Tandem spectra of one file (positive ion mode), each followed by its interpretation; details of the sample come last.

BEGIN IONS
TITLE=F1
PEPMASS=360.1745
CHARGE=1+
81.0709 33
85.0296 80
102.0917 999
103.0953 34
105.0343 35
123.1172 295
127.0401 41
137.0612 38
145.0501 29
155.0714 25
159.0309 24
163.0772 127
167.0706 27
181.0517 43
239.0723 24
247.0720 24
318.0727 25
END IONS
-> Low-mass fragments fit 123.1172 C9H15+, 102.0917 C5H12NO+. Elutes at 1.3 min.

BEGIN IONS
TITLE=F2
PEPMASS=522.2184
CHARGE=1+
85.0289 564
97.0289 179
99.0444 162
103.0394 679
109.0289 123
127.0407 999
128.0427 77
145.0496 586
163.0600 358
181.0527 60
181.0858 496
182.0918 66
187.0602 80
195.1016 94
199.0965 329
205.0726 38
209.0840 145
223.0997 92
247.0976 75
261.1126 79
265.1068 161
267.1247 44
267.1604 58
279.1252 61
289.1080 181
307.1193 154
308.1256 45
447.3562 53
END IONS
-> C22H36NO13+; most likely C22H32O13 as [M+NH4]+. No structure assigned. Elutes at 2.0 min.
Assigned peaks: 265.1068: C14H17O5+; 261.1126: C15H17O4+; 247.0976: C14H15O4+; 209.0840: C14H11NO+•; 199.0965: C10H15O4+; 195.1016: C11H15O3+; 187.0602: C8H11O5+; 181.0858: C10H13O3+; 163.0600: C6H11O5+; 145.0496: C6H9O4+; 109.0289: C6H5O2+; 103.0394: C4H7O3+; 99.0444: C5H7O2+; 97.0289: C5H5O2+; 85.0289: C4H5O2+

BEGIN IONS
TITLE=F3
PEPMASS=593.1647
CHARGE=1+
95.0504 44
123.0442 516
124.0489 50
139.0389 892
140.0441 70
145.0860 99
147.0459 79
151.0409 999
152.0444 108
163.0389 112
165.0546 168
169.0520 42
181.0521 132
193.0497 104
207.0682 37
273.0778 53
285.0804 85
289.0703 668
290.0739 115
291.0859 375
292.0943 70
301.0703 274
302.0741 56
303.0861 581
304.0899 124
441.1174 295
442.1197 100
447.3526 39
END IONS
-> C31H29O12+; most likely C31H28O12 as [M+H]+. No structure assigned. Likely class: Flavonoids. Elutes at 3.0 min.
Ranked candidates for C31H28O12 [M+H]+: 8,8'-Methylenebiscatechin, Oc1ccc(C2Oc3c(Cc4c(O)cc(O)c5c4OC(c4ccc(O)c(O)c4)C(O)C5)c(O)cc(O)c3CC2O)cc1O: 0.10; Oc1ccc(C2Oc3cc(O)c(Cc4c(O)cc(O)c5c4OC(c4ccc(O)c(O)c4)C(O)C5)c(O)c3CC2O)cc1O: 0.09; Oc1ccc(C2Oc3cc(O)c(Cc4c(O)cc5c(c4O)CC(O)C(c4ccc(O)c(O)c4)O5)c(O)c3CC2O)cc1O: 0.08; none of these: 0.73
Assigned peaks: 441.1174: C23H21O9+; 303.0861: C16H15O6+; 301.0703: C16H13O6+; 291.0859: C15H15O6+; 289.0703: C15H13O6+; 193.0497: C10H9O4+; 165.0546: C9H9O3+; 163.0389: C9H7O3+; 145.0860: C7H13O3+; 139.0389: C7H7O3+; 123.0442: C7H7O2+

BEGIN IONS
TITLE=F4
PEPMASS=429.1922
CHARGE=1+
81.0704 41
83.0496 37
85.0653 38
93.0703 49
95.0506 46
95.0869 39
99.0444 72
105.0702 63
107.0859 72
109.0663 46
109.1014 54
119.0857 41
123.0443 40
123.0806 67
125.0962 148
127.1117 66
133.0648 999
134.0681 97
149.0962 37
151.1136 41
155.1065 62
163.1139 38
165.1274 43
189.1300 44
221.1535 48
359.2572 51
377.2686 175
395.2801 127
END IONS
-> Low-mass fragments fit 155.1065 C9H15O2+, 127.1117 C8H15O+, 109.1014 C8H13+, 107.0859 C8H11+, 105.0702 C8H9+, 99.0444 C5H7O2+. Elutes at 4.1 min.

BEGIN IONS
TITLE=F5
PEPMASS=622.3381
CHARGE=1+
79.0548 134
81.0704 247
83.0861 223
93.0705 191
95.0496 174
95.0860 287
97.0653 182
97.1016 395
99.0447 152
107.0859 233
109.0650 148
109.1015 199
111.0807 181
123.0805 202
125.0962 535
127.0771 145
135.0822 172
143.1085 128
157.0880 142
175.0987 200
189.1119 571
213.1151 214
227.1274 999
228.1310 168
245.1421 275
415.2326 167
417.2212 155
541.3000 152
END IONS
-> Low-mass fragments fit 111.0807 C7H11O+, 109.1015 C8H13+, 109.0650 C7H9O+, 107.0859 C8H11+, 99.0447 C5H7O2+, 97.1016 C7H13+, 97.0653 C6H9O+, 95.0860 C7H11+, 95.0496 C6H7O+, 93.0705 C7H9+, 83.0861 C6H11+, 81.0704 C6H9+, 79.0548 C6H7+. Ranked ion formulas (unconfirmed): C36H48NO8+ (92% of fragment height). Elutes at 4.4 min.

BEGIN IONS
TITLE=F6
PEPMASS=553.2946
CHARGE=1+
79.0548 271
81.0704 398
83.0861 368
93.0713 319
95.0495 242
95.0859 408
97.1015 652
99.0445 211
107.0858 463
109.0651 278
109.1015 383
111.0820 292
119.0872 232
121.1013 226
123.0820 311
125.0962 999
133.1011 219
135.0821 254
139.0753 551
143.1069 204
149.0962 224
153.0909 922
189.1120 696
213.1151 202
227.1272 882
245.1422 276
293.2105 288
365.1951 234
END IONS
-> Low-mass fragments fit 143.1069 C8H15O2+, 133.1011 C10H13+, 109.1015 C8H13+, 109.0651 C7H9O+, 107.0858 C8H11+, 99.0445 C5H7O2+, 97.1015 C7H13+, 95.0859 C7H11+, 95.0495 C6H7O+, 83.0861 C6H11+, 81.0704 C6H9+, 79.0548 C6H7+. Elutes at 4.8 min.

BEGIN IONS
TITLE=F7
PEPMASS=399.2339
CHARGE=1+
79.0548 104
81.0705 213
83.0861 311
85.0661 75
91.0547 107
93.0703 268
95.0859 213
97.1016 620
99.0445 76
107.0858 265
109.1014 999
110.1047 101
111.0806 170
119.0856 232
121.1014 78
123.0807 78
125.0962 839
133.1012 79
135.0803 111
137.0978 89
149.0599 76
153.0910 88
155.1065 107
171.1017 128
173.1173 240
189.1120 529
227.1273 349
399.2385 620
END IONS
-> Low-mass fragments fit 173.1173 C9H17O3+, 171.1017 C9H15O3+, 155.1065 C9H15O2+, 133.1012 C10H13+, 119.0856 C9H11+, 111.0806 C7H11O+, 109.1014 C8H13+, 107.0858 C8H11+, 99.0445 C5H7O2+, 97.1016 C7H13+, 95.0859 C7H11+, 93.0703 C7H9+, 91.0547 C7H7+, 83.0861 C6H11+, 81.0705 C6H9+, 79.0548 C6H7+. Elutes at 5.0 min.

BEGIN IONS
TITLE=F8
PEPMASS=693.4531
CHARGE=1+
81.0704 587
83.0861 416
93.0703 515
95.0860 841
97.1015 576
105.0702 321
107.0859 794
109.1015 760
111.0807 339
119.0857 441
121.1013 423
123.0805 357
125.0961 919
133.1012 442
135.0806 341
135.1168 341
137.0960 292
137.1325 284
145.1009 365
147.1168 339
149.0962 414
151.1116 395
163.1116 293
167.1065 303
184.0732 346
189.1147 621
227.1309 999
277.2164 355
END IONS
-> Low-mass fragments fit 163.1116 C11H15O+, 151.1116 C10H15O+, 147.1168 C11H15+, 145.1009 C11H13+, 137.1325 C10H17+, 137.0960 C9H13O+, 135.1168 C10H15+, 133.1012 C10H13+, 119.0857 C9H11+, 111.0807 C7H11O+, 109.1015 C8H13+, 107.0859 C8H11+, 105.0702 C8H9+, 97.1015 C7H13+, 95.0860 C7H11+, 93.0703 C7H9+, 83.0861 C6H11+, 81.0704 C6H9+. Ranked ion formulas (unconfirmed): C34H65N2O12+ (100% of fragment height). Elutes at 5.2 min.

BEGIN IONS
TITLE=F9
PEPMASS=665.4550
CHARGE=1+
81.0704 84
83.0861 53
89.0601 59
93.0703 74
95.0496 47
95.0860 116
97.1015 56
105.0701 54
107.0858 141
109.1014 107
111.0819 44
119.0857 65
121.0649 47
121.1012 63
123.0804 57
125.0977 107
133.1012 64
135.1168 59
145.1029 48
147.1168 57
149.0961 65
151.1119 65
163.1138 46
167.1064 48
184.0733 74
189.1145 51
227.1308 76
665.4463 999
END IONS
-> Low-mass fragments fit 151.1119 C10H15O+, 147.1168 C11H15+, 135.1168 C10H15+, 133.1012 C10H13+, 121.0649 C8H9O+, 119.0857 C9H11+, 109.1014 C8H13+, 107.0858 C8H11+, 105.0701 C8H9+, 97.1015 C7H13+, 95.0860 C7H11+, 95.0496 C6H7O+, 93.0703 C7H9+, 89.0601 C4H9O2+, 83.0861 C6H11+, 81.0704 C6H9+. Commonly read as 89.0601 (polyethylene glycol unit), though other structures fit. Elutes at 5.2 min.

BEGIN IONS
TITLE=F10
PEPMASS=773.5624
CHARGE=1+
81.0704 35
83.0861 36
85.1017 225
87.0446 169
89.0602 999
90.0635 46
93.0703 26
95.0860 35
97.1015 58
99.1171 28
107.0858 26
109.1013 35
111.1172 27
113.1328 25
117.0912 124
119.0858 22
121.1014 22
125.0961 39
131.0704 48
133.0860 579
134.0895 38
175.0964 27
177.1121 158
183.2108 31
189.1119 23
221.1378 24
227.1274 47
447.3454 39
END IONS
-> Tentative composition C39H81O14+. Another ion of the same compound would help confirm this. Elutes at 5.5 min.
Assigned peaks: 227.1274: C12H19O4+; 177.1121: C8H17O4+; 133.0860: C6H13O3+; 131.0704: C6H11O3+; 117.0912: C6H13O2+; 97.1015: C7H13+; 89.0602: C4H9O2+; 87.0446: C4H7O2+; 85.1017: C6H13+

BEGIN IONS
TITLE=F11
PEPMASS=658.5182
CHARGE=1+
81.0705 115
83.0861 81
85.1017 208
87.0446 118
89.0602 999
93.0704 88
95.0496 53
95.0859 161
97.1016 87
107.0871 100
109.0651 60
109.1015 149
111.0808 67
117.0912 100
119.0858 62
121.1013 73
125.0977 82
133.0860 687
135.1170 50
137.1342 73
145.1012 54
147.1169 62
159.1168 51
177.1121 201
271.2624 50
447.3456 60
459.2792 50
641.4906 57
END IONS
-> Low-mass fragments fit 159.1168 C12H15+, 147.1169 C11H15+, 145.1012 C11H13+, 135.1170 C10H15+, 133.0860 C6H13O3+, 119.0858 C9H11+, 117.0912 C6H13O2+, 111.0808 C7H11O+, 109.1015 C8H13+, 109.0651 C7H9O+, 97.1016 C7H13+, 95.0859 C7H11+, 95.0496 C6H7O+, 93.0704 C7H9+, 89.0602 C4H9O2+, 87.0446 C4H7O2+, 85.1017 C6H13+, 83.0861 C6H11+, 81.0705 C6H9+. Commonly read as 133.0860 (polyethylene glycol unit), 89.0602 (polyethylene glycol unit), though other structures fit. Elutes at 5.7 min.

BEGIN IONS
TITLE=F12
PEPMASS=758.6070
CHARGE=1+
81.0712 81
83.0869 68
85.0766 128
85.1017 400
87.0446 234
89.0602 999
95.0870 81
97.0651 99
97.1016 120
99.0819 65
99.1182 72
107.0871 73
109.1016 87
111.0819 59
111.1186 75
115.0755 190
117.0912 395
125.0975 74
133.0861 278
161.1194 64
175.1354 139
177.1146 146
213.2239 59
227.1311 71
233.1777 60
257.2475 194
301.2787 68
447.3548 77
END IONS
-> Low-mass fragments fit 133.0861 C6H13O3+, 117.0912 C6H13O2+, 115.0755 C6H11O2+, 109.1016 C8H13+, 97.1016 C7H13+, 97.0651 C6H9O+, 89.0602 C4H9O2+, 87.0446 C4H7O2+, 85.1017 C6H13+, 85.0766 C4H9N2+. Commonly read as 133.0861 (polyethylene glycol unit), 89.0602 (polyethylene glycol unit), though other structures fit. Elutes at 5.9 min.

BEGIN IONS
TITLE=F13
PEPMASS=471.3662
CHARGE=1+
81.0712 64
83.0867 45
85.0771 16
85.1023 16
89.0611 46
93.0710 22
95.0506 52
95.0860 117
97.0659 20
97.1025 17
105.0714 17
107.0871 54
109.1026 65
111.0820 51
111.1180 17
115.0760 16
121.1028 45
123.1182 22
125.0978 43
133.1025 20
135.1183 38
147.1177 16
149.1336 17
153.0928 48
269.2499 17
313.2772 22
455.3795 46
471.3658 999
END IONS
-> Low-mass fragments fit 115.0760 C6H11O2+, 95.0860 C7H11+. Elutes at 5.9 min.

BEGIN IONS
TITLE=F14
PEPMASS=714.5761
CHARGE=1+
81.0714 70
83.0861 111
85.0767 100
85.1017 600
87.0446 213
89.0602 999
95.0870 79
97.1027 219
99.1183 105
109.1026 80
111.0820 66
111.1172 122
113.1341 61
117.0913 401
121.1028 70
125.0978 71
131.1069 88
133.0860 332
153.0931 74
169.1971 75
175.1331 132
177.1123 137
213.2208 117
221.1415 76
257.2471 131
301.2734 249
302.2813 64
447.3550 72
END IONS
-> Low-mass fragments fit 133.0860 C6H13O3+, 131.1069 C7H15O2+, 117.0913 C6H13O2+, 111.1172 C8H15+, 89.0602 C4H9O2+, 87.0446 C4H7O2+, 85.1017 C6H13+, 85.0767 C4H9N2+, 83.0861 C6H11+. Commonly read as 133.0860 (polyethylene glycol unit), 89.0602 (polyethylene glycol unit), though other structures fit. Elutes at 5.9 min.

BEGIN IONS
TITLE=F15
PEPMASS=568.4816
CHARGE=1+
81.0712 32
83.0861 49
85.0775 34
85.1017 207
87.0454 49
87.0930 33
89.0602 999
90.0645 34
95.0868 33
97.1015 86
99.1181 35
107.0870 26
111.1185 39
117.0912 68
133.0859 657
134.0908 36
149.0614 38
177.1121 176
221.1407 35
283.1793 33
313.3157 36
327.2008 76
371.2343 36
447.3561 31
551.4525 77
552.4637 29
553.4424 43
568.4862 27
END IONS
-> Low-mass fragments fit 133.0859 C6H13O3+, 117.0912 C6H13O2+, 97.1015 C7H13+, 89.0602 C4H9O2+, 85.1017 C6H13+. Commonly read as 133.0859 (polyethylene glycol unit), 89.0602 (polyethylene glycol unit), though other structures fit. Elutes at 6.0 min.

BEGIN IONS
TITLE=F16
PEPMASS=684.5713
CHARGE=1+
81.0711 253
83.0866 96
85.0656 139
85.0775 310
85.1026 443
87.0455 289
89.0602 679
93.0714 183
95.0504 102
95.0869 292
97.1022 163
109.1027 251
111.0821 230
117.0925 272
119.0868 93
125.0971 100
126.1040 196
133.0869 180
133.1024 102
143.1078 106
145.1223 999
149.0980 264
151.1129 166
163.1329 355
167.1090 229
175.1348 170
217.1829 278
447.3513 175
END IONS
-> Low-mass fragments fit 163.1329 C8H19O3+, 145.1223 C8H17O2+, 89.0602 C4H9O2+. Commonly read as 89.0602 (polyethylene glycol unit), though other structures fit. Elutes at 6.0 min.

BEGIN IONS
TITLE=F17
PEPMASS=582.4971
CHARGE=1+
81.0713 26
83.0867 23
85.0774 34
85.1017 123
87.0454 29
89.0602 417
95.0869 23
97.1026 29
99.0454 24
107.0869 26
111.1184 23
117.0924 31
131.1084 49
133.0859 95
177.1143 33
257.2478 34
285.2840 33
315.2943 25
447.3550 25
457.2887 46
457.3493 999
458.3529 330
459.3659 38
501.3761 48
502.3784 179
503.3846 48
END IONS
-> Low-mass fragments fit 133.0859 C6H13O3+, 89.0602 C4H9O2+, 85.1017 C6H13+. Commonly read as 89.0602 (polyethylene glycol unit), though other structures fit. Elutes at 6.0 min.

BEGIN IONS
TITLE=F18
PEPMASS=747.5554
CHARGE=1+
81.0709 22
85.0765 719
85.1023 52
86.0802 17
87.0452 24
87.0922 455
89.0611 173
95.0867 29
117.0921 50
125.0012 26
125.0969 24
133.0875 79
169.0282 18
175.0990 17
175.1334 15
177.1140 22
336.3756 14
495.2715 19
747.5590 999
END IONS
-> Low-mass fragments fit 87.0922 C4H11N2+, 85.0765 C4H9N2+. Elutes at 6.1 min.

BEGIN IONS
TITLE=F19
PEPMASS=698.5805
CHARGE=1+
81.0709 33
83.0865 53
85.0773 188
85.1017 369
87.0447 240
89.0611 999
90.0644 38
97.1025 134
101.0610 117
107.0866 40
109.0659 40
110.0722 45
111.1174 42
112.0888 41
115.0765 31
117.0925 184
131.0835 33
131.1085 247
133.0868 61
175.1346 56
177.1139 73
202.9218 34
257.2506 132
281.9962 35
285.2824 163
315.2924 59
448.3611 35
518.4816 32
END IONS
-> Low-mass fragments fit 87.0447 C4H7O2+, 85.1017 C6H13+. Elutes at 6.2 min.

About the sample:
Study organism: Bike
Mass spectrometer: Q Exactive
Preparation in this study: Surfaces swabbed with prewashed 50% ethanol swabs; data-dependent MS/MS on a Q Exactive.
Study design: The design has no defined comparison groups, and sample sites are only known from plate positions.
Extract: 50% ethanol swab
Material: swab of bike, helmet or lock surface
Setting: bike and helmet surfaces
Project: Wide MS Course Human Habitat Group 1
Repository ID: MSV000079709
